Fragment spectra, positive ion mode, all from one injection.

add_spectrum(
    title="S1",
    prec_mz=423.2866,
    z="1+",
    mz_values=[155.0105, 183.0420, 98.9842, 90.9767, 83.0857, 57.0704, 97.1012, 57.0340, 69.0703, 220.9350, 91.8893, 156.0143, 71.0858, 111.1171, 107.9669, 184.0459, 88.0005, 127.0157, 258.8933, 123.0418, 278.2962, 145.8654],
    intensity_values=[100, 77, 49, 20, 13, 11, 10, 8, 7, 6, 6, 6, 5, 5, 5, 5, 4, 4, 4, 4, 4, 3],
    annotation=["C3H8O5P+", "C5H12O5P+", "H4O4P+", "", "C6H11+", "C4H9+", "C7H13+", "C3H5O+", "C5H9+", "", "", "", "C5H11+", "C8H15+", "", "", "", "C2H8O4P+", "", "", "", ""]
)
Ion C21H44O6P+, likely [M+H]+ of C21H43O6P; structure open. RT = 500 s

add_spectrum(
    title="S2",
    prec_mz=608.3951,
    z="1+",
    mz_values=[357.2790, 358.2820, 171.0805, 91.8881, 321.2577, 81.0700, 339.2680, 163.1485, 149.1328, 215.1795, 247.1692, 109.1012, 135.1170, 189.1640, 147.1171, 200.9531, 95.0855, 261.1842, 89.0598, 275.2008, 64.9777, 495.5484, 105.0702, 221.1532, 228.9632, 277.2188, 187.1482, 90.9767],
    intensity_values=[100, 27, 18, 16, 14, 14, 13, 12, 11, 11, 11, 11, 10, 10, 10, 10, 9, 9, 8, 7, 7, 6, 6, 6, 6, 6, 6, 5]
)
Formula candidates: C37H54NO6+ 0.60. If C37H54NO6+: fragments: 357.2790 C24H37O2+, 339.2680 C24H35O+, 321.2577 C24H33+, 275.2008 C18H27O2+, 261.1842 C17H25O2+, 247.1692 C16H23O2+, 221.1532 C14H21O2+, 215.1795 C16H23+, 189.1640 C14H21+, 187.1482 C14H19+, 171.0805 C12H11O+, 163.1485 C12H19+, 149.1328 C11H17+, 147.1171 C11H15+, 135.1170 C10H15+, 109.1012 C8H13+, 105.0702 C8H9+, 95.0855 C7H11+, 81.0700 C6H9+. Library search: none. RT = 379 s

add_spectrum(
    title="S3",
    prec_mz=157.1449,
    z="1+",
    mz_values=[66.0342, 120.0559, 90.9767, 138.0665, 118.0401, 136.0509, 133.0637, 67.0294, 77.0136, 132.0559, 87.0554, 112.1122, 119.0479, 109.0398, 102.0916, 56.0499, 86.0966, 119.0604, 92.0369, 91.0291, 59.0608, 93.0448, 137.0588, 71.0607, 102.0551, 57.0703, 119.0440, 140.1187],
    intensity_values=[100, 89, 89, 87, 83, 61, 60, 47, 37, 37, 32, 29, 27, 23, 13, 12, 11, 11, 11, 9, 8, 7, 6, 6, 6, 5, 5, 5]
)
Tentative composition C7H17N4+. This ion alone may not settle the call. Much of the strong signal is not assigned to this ion. RT = 489 s

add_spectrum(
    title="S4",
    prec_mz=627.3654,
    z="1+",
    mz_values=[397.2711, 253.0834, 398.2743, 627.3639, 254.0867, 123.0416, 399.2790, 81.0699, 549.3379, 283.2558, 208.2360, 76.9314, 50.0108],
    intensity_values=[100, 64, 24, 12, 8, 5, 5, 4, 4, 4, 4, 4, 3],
    annotation=["C24H38NaO3+", "C14H14NaO3+", "", "C38H52NaO6+ precursor", "", "C5H8NaO2+", "", "", "", "", "", "", ""]
)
Tentative composition C38H52NaO6+. RT = 411 s

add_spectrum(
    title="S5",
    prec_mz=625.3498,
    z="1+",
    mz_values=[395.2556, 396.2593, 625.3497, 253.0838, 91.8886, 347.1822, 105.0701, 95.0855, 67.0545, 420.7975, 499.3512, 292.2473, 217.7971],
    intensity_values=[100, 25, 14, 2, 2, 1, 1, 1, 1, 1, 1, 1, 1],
    annotation=["C24H36NaO3+", "", "C38H50NaO6+ precursor", "", "", "", "", "", "", "", "", "", ""]
)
Ion C38H50NaO6+, likely [M+Na]+ of C38H50O6; structure open. Class: Steroids and steroid derivatives. This ion alone may not settle the call. RT = 399 s

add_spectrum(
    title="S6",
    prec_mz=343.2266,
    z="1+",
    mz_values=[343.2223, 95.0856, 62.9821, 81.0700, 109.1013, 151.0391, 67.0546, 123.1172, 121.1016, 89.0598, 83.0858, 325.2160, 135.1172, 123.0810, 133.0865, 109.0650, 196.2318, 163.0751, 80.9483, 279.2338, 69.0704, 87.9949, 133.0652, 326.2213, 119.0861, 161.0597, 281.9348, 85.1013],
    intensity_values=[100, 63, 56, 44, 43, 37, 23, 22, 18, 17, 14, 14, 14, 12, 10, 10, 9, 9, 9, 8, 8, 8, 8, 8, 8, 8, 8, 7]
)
Losses from the precursor: H2O to 325.2160. Small ions: 135.1172 C10H15+, 133.0865 C6H13O3+, 123.1172 C9H15+, 123.0810 C8H11O+, 121.1016 C9H13+, 119.0861 C9H11+, 109.1013 C8H13+, 109.0650 C7H9O+, 95.0856 C7H11+, 89.0598 C4H9O2+, 85.1013 C6H13+, 83.0858 C6H11+, 81.0700 C6H9+, 69.0704 C5H9+, 67.0546 C5H7+. Possible markers: 133.0865 (polyethylene glycol unit), 89.0598 (polyethylene glycol unit). No formula scored well. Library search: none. RT = 399 s

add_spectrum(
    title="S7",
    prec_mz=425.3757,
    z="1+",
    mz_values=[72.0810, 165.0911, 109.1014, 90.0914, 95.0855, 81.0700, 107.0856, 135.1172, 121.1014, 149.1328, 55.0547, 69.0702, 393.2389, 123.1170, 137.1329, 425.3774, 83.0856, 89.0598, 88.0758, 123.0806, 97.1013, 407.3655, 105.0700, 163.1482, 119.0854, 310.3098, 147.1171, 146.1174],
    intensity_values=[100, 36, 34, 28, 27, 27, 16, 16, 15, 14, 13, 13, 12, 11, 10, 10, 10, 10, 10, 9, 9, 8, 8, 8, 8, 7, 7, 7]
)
Small ions: 163.1482 C12H19+, 149.1328 C11H17+, 147.1171 C11H15+, 146.1174 C7H16NO2+, 137.1329 C10H17+, 135.1172 C10H15+, 123.1170 C9H15+, 123.0806 C8H11O+, 121.1014 C9H13+, 119.0854 C9H11+, 109.1014 C8H13+, 107.0856 C8H11+, 105.0700 C8H9+, 97.1013 C7H13+, 95.0855 C7H11+, 90.0914 C4H12NO+, 89.0598 C4H9O2+, 88.0758 C4H10NO+, 83.0856 C6H11+, 81.0700 C6H9+, 72.0810 C4H10N+, 69.0702 C5H9+, 55.0547 C4H7+. No formula scored well. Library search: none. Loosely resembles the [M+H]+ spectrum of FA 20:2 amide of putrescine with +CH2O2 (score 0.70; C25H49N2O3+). RT = 402 s

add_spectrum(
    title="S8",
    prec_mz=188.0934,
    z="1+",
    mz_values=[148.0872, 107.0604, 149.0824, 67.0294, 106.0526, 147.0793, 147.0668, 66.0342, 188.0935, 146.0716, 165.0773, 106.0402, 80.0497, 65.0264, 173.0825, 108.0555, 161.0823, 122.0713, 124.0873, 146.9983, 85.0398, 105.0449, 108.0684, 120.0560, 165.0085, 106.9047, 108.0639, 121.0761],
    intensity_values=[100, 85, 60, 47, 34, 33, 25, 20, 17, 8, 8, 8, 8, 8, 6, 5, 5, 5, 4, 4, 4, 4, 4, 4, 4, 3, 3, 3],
    annotation=["C8H10N3+ loss of CN2", "C6H7N2+ loss of C3H3N3", "C7H9N4+ loss of C2HN", "C3H3N2+ loss of C6H7N3", "C6H6N2+•", "C8H9N3+•", "C7H7N4+ loss of C2H3N", "C4H4N+ loss of C5H6N4", "C9H10N5+ precursor", "C8H8N3+ loss of CH2N2", "", "C5H4N3+ loss of C4H6N2", "C5H6N+ loss of C4H4N4", "", "", "", "C8H9N4+ loss of HCN", "C6H8N3+ loss of C3H2N2", "", "", "", "", "", "", "", "", "", ""]
)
Tentative composition C9H10N5+. The call may need more than this one scan. RT = 454 s
